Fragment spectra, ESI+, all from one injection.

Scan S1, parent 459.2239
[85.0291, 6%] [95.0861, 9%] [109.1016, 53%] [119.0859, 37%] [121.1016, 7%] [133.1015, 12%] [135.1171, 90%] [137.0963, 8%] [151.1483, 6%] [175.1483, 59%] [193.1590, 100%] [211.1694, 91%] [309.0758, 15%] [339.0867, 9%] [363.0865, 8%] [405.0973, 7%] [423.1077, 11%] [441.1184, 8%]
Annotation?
[M+H]+ of C22H34O10; a weak lead is CC1=CC(=O)CC(C)(C)C1CCC(C)OC1OC(COC(=O)CC(=O)O)C(O)C(O)C1O or something close to it. (p = 0.69). Eluted at 5.1 min.
Ranked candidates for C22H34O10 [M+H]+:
  CC1=CC(=O)CC(C)(C)C1CCC(C)OC1OC(COC(=O)CC(=O)O)C(O)C(O)C1O, p=0.69
  something else, p=0.31
Peak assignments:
  85.0291 C4H5O2+
  95.0861 C7H11+
  109.1016 C8H13+
  119.0859 C9H11+
  121.1016 C9H13+
  133.1015 C10H13+
  135.1171 C10H15+
  137.0963 C9H13O+
  151.1483 C11H19+
  175.1483 C13H19+
  193.1590 C13H21O+
  211.1694 C13H23O2+

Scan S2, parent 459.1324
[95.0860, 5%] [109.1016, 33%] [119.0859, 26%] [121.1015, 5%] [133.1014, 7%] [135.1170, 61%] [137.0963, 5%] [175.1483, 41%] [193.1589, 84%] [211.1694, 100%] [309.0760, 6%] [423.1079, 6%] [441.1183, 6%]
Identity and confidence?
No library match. Tentative formulas, best first: C20H27O10S+, score 0.51; C21H23N4O6S+, score 0.08. The first would be C20H26O10S as [M+H]+. If C20H27O10S+: fragment formulas: 309.0760 C18H13O5+, 211.1694 C13H23O2+, 193.1589 C13H21O+, 175.1483 C13H19+, 137.0963 C9H13O+, 135.1170 C10H15+, 133.1014 C10H13+, 121.1015 C9H13+, 119.0859 C9H11+, 109.1016 C8H13+, 95.0860 C7H11+. Eluted at 5.1 min.

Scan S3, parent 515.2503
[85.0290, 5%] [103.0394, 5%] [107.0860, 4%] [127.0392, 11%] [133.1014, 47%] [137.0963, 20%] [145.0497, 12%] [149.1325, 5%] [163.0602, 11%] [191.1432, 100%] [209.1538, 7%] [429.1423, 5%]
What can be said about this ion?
C25H39O11+; most likely C25H38O11 as [M+H]+. No structure assigned. Class: Saccharolipids. (p = 0.85). Eluted at 5.1 min.
Ranked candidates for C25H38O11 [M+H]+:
  CC1=CC(=O)CC(C)(C)C1C=CC(C)OC1OC(CO)C(O)C(OC(=O)CC(C)(O)CC(=O)O)C1O (in silico), p=0.09
  CC1=CC(=O)CC(C)(C)C1C=CC(C)OC1OC(COC(=O)CC(C)(O)CC(=O)O)C(O)C(O)C1O (in silico), p=0.09
  something else, p=0.82
Peak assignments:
  85.0290 C4H5O2+
  103.0394 C4H7O3+
  107.0860 C8H11+
  127.0392 C6H7O3+
  133.1014 C10H13+
  137.0963 C9H13O+
  145.0497 C6H9O4+
  149.1325 C11H17+
  163.0602 C6H11O5+
  191.1432 C13H19O+
  209.1538 C13H21O2+

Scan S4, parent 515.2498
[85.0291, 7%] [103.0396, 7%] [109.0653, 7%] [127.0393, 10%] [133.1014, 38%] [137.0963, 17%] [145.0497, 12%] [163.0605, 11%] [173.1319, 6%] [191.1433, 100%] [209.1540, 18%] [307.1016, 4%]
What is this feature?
C25H39O11+; most likely C25H38O11 as [M+H]+. No structure assigned. (p = 0.85). Eluted at 5.1 min.
Ranked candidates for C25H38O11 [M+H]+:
  CC1=CC(=O)CC(C)(C)C1C=CC(C)OC1OC(CO)C(O)C(OC(=O)CC(C)(O)CC(=O)O)C1O (in silico), p=0.09
  CC1=CC(=O)CC(C)(C)C1C=CC(C)OC1OC(COC(=O)CC(C)(O)CC(=O)O)C(O)C(O)C1O (in silico), p=0.09
  something else, p=0.82
Peak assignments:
  85.0291 C4H5O2+
  103.0396 C4H7O3+
  109.0653 C7H9O+
  127.0393 C6H7O3+
  133.1014 C10H13+
  137.0963 C9H13O+
  145.0497 C6H9O4+
  163.0605 C6H11O5+
  173.1319 C13H17+
  191.1433 C13H19O+
  209.1540 C13H21O2+
  307.1016 C12H19O9+

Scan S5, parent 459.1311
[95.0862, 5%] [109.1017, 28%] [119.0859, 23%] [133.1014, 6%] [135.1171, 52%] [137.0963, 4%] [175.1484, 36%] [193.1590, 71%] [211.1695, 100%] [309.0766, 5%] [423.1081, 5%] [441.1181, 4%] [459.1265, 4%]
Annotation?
Tentative composition C23H23O10+. This scan alone may not settle the call. Eluted at 5.1 min.

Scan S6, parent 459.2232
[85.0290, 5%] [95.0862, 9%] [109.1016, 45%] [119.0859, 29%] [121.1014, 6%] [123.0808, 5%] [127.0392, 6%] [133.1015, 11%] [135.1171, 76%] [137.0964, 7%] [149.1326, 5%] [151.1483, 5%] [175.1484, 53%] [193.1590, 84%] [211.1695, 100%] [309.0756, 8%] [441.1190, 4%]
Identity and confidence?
[M+H]+ of C22H34O10; a weak lead is CC1=CC(=O)CC(C)(C)C1CCC(C)OC1OC(COC(=O)CC(=O)O)C(O)C(O)C1O or something close to it. (p = 0.70). Eluted at 5.1 min.
Ranked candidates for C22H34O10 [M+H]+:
  CC1=CC(=O)CC(C)(C)C1CCC(C)OC1OC(COC(=O)CC(=O)O)C(O)C(O)C1O, p=0.70
  something else, p=0.30
Peak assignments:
  85.0290 C4H5O2+
  95.0862 C7H11+
  109.1016 C8H13+
  119.0859 C9H11+
  121.1014 C9H13+
  123.0808 C8H11O+
  127.0392 C6H7O3+
  133.1015 C10H13+
  135.1171 C10H15+
  137.0964 C9H13O+
  149.1326 C11H17+
  151.1483 C11H19+
  175.1484 C13H19+
  193.1590 C13H21O+
  211.1695 C13H23O2+

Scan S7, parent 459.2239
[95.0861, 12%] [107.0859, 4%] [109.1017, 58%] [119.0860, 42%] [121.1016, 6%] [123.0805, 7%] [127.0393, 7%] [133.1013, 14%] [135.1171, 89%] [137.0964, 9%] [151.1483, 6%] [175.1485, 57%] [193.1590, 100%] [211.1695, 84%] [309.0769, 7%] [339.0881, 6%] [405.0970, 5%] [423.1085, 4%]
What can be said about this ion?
[M+H]+ of C22H34O10; a weak lead is CC1=CC(=O)CC(C)(C)C1CCC(C)OC1OC(COC(=O)CC(=O)O)C(O)C(O)C1O or something close to it. Class: Fatty Acyls. (p = 0.70). Eluted at 5.1 min.
Ranked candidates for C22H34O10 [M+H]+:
  CC1=CC(=O)CC(C)(C)C1CCC(C)OC1OC(COC(=O)CC(=O)O)C(O)C(O)C1O, p=0.70
  something else, p=0.30
Peak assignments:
  95.0861 C7H11+
  107.0859 C8H11+
  109.1017 C8H13+
  119.0860 C9H11+
  121.1016 C9H13+
  123.0805 C8H11O+
  127.0393 C6H7O3+
  133.1013 C10H13+
  135.1171 C10H15+
  137.0964 C9H13O+
  151.1483 C11H19+
  175.1485 C13H19+
  193.1590 C13H21O+
  211.1695 C13H23O2+

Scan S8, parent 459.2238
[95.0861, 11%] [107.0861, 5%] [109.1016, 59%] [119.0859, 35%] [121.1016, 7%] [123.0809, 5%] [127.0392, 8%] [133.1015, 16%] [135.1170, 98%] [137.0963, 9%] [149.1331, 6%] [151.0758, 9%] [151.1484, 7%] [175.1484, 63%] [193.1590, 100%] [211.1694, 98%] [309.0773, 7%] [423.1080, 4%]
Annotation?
[M+H]+ of C22H34O10; a weak lead is CC1=CC(=O)CC(C)(C)C1CCC(C)OC1OC(COC(=O)CC(=O)O)C(O)C(O)C1O or something close to it. (p = 0.69). Eluted at 5.2 min.
Ranked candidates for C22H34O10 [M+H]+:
  CC1=CC(=O)CC(C)(C)C1CCC(C)OC1OC(COC(=O)CC(=O)O)C(O)C(O)C1O, p=0.69
  something else, p=0.31
Peak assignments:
  95.0861 C7H11+
  107.0861 C8H11+
  109.1016 C8H13+
  119.0859 C9H11+
  121.1016 C9H13+
  123.0809 C8H11O+
  127.0392 C6H7O3+
  133.1015 C10H13+
  135.1170 C10H15+
  137.0963 C9H13O+
  149.1331 C11H17+
  151.0758 C9H11O2+
  151.1484 C11H19+
  175.1484 C13H19+
  193.1590 C13H21O+
  211.1694 C13H23O2+

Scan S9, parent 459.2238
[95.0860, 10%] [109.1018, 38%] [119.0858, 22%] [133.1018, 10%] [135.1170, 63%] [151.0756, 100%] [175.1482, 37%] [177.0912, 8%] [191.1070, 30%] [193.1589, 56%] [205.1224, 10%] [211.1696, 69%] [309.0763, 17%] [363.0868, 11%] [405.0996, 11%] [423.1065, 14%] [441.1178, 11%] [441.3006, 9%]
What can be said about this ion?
[M+H]+ of C22H34O10; a weak lead is CC1=CC(=O)CC(C)(C)C1CCC(C)OC1OC(COC(=O)CC(=O)O)C(O)C(O)C1O or something close to it. (p = 0.61). Eluted at 5.2 min.
Ranked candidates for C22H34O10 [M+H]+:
  CC1=CC(=O)CC(C)(C)C1CCC(C)OC1OC(COC(=O)CC(=O)O)C(O)C(O)C1O, p=0.61
  something else, p=0.39
Peak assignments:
  95.0860 C7H11+
  109.1018 C8H13+
  119.0858 C9H11+
  133.1018 C10H13+
  135.1170 C10H15+
  151.0756 C9H11O2+
  175.1482 C13H19+
  177.0912 C11H13O2+
  191.1070 C12H15O2+
  193.1589 C13H21O+
  205.1224 C13H17O2+
  211.1696 C13H23O2+

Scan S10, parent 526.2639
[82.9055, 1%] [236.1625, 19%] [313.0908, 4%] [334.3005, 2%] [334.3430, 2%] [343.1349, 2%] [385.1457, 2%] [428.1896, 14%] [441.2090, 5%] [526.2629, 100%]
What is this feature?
C26H40NO10+; most likely C26H36O10 as [M+NH4]+. No structure assigned. This scan alone may not settle the call. (p = 0.92). Eluted at 5.2 min.
Peak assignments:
  313.0908 C14H17O8+
  526.2629 C26H40NO10+ (precursor)

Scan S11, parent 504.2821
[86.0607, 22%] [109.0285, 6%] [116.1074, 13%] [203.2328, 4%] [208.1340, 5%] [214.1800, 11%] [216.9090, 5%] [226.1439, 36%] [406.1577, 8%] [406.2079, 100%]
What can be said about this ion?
Tentative composition C24H42NO10+. This scan alone may not settle the call. (p = 0.76). Eluted at 5.2 min.
Peak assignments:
  109.0285 C6H5O2+
  208.1340 C12H18NO2+
  214.1800 C12H24NO2+
  226.1439 C12H20NO3+
  406.2079 C18H32NO9+

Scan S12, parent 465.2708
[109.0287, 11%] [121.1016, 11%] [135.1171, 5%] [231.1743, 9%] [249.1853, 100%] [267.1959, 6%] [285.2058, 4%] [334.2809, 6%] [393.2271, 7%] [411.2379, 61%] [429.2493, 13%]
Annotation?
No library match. Tentative formulas, best first: C22H41O10+, score 0.47; C23H37N4O6+, score 0.21. Losses from the precursor: 2 H2O to 429.2493, 3 H2O to 411.2379. Small ions: 135.1171 C10H15+, 121.1016 C9H13+, 109.0287 C6H5O2+. Eluted at 5.2 min.

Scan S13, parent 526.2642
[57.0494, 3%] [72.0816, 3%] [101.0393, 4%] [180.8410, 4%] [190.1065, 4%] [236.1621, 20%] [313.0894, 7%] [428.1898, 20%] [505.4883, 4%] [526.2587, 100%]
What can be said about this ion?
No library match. No formula scored well. Small ions: 101.0393 C8H5+, 72.0816 C4H10N+. Eluted at 5.2 min.

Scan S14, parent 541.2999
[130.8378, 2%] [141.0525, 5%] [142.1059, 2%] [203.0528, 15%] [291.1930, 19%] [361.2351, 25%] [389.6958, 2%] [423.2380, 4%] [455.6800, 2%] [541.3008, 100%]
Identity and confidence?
Tentative composition C26H46NaO10+. Another ion of the same compound would help confirm this. (p = 0.63). Eluted at 5.2 min.
Peak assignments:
  141.0525 C5H10NaO3+
  203.0528 C6H12NaO6+
  291.1930 C16H28NaO3+
  361.2351 C20H34NaO4+
  541.3008 C26H46NaO10+ (precursor)

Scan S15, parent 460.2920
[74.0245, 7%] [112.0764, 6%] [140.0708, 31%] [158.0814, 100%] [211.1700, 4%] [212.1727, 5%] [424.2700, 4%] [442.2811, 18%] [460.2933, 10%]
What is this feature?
Tentative composition C23H42NO8+. This scan alone may not settle the call. (p = 0.64). Eluted at 5.2 min.
Peak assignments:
  158.0814 C7H12NO3+
  211.1700 C13H23O2+
  424.2700 C23H38NO6+
  442.2811 C23H40NO7+
  460.2933 C23H42NO8+ (precursor)

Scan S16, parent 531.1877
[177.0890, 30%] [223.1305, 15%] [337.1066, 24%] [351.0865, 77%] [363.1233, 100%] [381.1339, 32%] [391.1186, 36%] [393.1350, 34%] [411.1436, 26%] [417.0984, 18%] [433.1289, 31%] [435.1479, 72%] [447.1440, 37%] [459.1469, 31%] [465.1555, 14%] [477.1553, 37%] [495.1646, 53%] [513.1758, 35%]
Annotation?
Tentative composition C27H31O11+. This scan alone may not settle the call. (p = 0.58). Eluted at 5.3 min.
Peak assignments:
  337.1066 C20H17O5+
  351.0865 C20H15O6+
  363.1233 C22H19O5+
  381.1339 C22H21O6+
  393.1350 C23H21O6+
  411.1436 C23H23O7+
  417.0984 C24H17O7+
  433.1289 C25H21O7+
  447.1440 C26H23O7+
  465.1555 C26H25O8+
  477.1553 C27H25O8+
  495.1646 C27H27O9+
  513.1758 C27H29O10+

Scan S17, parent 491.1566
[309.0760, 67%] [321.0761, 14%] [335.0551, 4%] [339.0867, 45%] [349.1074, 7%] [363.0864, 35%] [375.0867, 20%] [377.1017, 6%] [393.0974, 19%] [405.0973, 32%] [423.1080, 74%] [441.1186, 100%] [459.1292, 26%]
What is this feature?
C24H27O11+; most likely C24H26O11 as [M+H]+. No structure assigned. (p = 0.78). Eluted at 5.3 min.
Peak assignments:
  309.0760 C18H13O5+
  339.0867 C19H15O6+
  349.1074 C21H17O5+
  363.0864 C21H15O6+
  375.0867 C22H15O6+
  377.1017 C22H17O6+
  393.0974 C22H17O7+
  405.0973 C23H17O7+
  423.1080 C23H19O8+
  441.1186 C23H21O9+
  459.1292 C23H23O10+

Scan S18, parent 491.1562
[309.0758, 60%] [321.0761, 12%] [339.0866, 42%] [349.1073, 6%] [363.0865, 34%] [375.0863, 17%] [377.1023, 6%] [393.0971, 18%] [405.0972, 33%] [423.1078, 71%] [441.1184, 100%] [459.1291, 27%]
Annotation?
C24H27O11+; most likely C24H26O11 as [M+H]+. No structure assigned. (p = 0.78). Eluted at 5.3 min.
Peak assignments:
  309.0758 C18H13O5+
  339.0866 C19H15O6+
  349.1073 C21H17O5+
  363.0865 C21H15O6+
  375.0863 C22H15O6+
  377.1023 C22H17O6+
  393.0971 C22H17O7+
  405.0972 C23H17O7+
  423.1078 C23H19O8+
  441.1184 C23H21O9+
  459.1291 C23H23O10+

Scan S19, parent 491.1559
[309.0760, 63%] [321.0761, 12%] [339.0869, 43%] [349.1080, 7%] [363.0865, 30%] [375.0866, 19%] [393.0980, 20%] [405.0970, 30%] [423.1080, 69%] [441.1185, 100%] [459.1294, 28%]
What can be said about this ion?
C24H27O11+; most likely C24H26O11 as [M+H]+. No structure assigned. (p = 0.78). Eluted at 5.3 min.
Peak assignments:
  309.0760 C18H13O5+
  339.0869 C19H15O6+
  349.1080 C21H17O5+
  363.0865 C21H15O6+
  375.0866 C22H15O6+
  393.0980 C22H17O7+
  405.0970 C23H17O7+
  423.1080 C23H19O8+
  441.1185 C23H21O9+
  459.1294 C23H23O10+

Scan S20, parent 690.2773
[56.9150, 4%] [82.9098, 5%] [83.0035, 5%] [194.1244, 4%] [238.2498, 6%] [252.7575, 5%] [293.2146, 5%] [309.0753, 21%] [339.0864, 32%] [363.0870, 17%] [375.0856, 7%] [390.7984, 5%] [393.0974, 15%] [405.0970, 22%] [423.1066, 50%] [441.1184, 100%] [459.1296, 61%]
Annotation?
Tentative composition C34H44NO14+. This scan alone may not settle the call. (p = 0.58). Eluted at 5.3 min.
Peak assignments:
  309.0753 C18H13O5+
  339.0864 C19H15O6+
  363.0870 C21H15O6+
  375.0856 C22H15O6+
  393.0974 C22H17O7+
  423.1066 C23H19O8+
  441.1184 C23H21O9+
  459.1296 C23H23O10+

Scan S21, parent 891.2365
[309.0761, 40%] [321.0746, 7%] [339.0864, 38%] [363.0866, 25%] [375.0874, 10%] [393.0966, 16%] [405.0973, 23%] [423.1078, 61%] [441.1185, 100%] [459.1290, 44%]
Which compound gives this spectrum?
Tentative composition C44H43O20+. (p = 0.90). Eluted at 5.3 min.
Peak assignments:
  309.0761 C18H13O5+
  321.0746 C19H13O5+
  339.0864 C19H15O6+
  363.0866 C21H15O6+
  375.0874 C22H15O6+
  393.0966 C22H17O7+
  405.0973 C23H17O7+
  423.1078 C23H19O8+
  441.1185 C23H21O9+
  459.1290 C23H23O10+

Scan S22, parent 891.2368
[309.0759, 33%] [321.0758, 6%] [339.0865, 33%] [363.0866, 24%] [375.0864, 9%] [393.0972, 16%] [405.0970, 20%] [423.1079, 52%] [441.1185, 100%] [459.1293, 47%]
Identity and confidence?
Tentative composition C44H43O20+. (p = 0.90). Eluted at 5.3 min.
Peak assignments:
  309.0759 C18H13O5+
  321.0758 C19H13O5+
  339.0865 C19H15O6+
  363.0866 C21H15O6+
  375.0864 C22H15O6+
  393.0972 C22H17O7+
  405.0970 C23H17O7+
  423.1079 C23H19O8+
  441.1185 C23H21O9+
  459.1293 C23H23O10+

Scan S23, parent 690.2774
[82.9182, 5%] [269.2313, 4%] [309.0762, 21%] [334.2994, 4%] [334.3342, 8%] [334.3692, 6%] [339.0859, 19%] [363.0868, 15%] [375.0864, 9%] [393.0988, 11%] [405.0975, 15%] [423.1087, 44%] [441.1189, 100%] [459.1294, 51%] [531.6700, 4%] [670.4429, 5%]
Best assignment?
Tentative composition C34H44NO14+. This scan alone may not settle the call. (p = 0.61). Eluted at 5.3 min.
Peak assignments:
  309.0762 C18H13O5+
  339.0859 C19H15O6+
  363.0868 C21H15O6+
  375.0864 C22H15O6+
  393.0988 C22H17O7+
  423.1087 C23H19O8+
  441.1189 C23H21O9+
  459.1294 C23H23O10+

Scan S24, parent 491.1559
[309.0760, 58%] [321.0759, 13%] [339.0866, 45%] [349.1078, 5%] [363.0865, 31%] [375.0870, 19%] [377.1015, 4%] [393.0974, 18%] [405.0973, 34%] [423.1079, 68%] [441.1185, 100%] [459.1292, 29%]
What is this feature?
C24H27O11+; most likely C24H26O11 as [M+H]+. No structure assigned. (p = 0.78). Eluted at 5.3 min.
Peak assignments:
  309.0760 C18H13O5+
  339.0866 C19H15O6+
  349.1078 C21H17O5+
  363.0865 C21H15O6+
  375.0870 C22H15O6+
  377.1015 C22H17O6+
  393.0974 C22H17O7+
  405.0973 C23H17O7+
  423.1079 C23H19O8+
  441.1185 C23H21O9+
  459.1292 C23H23O10+

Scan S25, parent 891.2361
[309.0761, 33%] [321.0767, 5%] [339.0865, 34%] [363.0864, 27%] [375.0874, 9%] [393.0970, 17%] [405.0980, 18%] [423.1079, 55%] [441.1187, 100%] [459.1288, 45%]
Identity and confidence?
Tentative composition C44H43O20+. (p = 0.90). Eluted at 5.3 min.
Peak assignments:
  309.0761 C18H13O5+
  321.0767 C19H13O5+
  339.0865 C19H15O6+
  363.0864 C21H15O6+
  375.0874 C22H15O6+
  393.0970 C22H17O7+
  405.0980 C23H17O7+
  423.1079 C23H19O8+
  441.1187 C23H21O9+
  459.1288 C23H23O10+

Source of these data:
Organism: Passiflora incarnata
Mass spectrometer: Orbitrap Fusion
Study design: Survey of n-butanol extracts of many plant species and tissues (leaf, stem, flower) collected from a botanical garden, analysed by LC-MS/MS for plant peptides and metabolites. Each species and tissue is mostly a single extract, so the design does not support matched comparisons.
Material: leaf
Setting: botanical garden, adult live plants
Data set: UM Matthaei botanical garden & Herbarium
